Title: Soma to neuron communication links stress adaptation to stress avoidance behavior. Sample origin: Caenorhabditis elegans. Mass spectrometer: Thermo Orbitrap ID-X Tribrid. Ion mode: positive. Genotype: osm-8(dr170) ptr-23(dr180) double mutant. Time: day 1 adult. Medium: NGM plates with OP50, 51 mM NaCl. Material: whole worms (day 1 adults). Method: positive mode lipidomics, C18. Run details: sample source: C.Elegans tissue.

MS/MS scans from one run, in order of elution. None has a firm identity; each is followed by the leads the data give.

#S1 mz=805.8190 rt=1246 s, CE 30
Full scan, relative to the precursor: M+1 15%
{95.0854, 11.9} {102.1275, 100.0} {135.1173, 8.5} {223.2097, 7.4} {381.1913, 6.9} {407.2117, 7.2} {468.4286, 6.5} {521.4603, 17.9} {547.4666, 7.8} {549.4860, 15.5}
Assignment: Small ions: 102.1275 C6H16N+, 95.0854 C7H11+.

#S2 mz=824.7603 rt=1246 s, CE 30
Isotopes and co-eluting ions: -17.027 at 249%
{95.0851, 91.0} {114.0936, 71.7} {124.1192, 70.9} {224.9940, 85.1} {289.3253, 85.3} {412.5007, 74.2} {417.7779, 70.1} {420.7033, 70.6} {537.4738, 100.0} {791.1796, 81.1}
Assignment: The ion is C51H100NO6+. The selected precursor is its M+2 isotope peak.

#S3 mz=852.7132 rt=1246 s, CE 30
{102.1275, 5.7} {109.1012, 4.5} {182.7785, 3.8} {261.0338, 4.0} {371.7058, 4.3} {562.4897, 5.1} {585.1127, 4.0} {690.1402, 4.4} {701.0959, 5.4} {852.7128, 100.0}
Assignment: Ion formula probably C53H96NaO6+. The selected precursor is its M+1 isotope peak.

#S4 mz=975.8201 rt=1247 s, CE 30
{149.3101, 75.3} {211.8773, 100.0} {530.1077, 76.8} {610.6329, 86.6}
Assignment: Ion formula probably C63H108NO6+. The selected precursor is its M+1 isotope peak.

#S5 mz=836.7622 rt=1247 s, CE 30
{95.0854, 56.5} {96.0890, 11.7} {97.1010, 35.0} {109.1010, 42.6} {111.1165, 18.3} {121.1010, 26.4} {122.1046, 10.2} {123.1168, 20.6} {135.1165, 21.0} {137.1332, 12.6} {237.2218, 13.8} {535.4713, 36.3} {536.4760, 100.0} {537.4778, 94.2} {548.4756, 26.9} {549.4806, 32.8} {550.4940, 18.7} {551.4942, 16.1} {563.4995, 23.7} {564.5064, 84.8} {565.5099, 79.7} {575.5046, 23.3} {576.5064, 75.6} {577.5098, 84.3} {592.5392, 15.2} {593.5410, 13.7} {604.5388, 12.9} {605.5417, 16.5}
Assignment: Ion formula probably C52H100NO6+. The selected precursor is its M+2 isotope peak.

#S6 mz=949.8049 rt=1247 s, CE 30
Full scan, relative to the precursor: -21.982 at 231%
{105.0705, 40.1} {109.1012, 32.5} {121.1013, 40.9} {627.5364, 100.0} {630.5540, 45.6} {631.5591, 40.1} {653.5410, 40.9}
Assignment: The ion is C61H106NO6+. Likely class: Glycerolipids. The selected precursor is its M+1 isotope peak. Confidence 0.98.

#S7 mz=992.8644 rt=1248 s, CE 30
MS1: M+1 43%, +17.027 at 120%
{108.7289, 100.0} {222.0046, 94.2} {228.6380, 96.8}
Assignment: The ion is C64H114NO6+. This scan alone may not settle the call. Some main peaks are unassigned, so the spectrum may be mixed.

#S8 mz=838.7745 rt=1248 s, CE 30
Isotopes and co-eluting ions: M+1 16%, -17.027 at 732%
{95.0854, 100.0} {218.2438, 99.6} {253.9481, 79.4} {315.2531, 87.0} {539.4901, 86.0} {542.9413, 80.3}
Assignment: Ion formula probably C52H102NO6+. The selected precursor is its M+2 isotope peak. Confidence 0.80.

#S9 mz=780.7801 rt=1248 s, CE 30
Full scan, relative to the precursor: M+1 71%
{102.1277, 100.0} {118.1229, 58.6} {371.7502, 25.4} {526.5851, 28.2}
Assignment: Ion formula probably C50H102NO4+. Confidence 0.62.

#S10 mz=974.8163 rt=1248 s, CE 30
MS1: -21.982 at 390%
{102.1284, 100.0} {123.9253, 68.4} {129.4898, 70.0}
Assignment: The ion is C63H108NO6+. This scan alone may not settle the call. Some main peaks are unassigned, so the spectrum may be mixed.

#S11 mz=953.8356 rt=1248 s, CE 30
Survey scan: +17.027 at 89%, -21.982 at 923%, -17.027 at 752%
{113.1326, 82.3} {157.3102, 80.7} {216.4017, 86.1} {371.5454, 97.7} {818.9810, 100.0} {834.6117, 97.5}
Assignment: The ion is C61H110NO6+. The selected precursor is its M+1 isotope peak.

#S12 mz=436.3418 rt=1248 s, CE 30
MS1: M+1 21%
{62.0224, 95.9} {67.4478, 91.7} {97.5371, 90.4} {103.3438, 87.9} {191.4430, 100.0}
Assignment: Ion formula probably C26H46NO4+. This scan alone may not settle the call. Some main peaks are unassigned, so the spectrum may be mixed.

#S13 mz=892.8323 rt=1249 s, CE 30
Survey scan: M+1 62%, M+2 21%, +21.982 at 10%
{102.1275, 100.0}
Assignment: Ion formula probably C56H110NO6+. Likely class: Glycerolipids. Confidence 0.75.

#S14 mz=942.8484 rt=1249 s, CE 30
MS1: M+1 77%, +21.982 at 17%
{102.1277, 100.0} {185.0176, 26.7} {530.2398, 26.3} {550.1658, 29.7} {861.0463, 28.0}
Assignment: Ion formula probably C60H112NO6+.

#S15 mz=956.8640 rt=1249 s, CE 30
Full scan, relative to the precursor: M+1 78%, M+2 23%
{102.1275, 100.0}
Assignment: Ion formula probably C61H114NO6+. Likely class: Glycerolipids. Confidence 0.72.
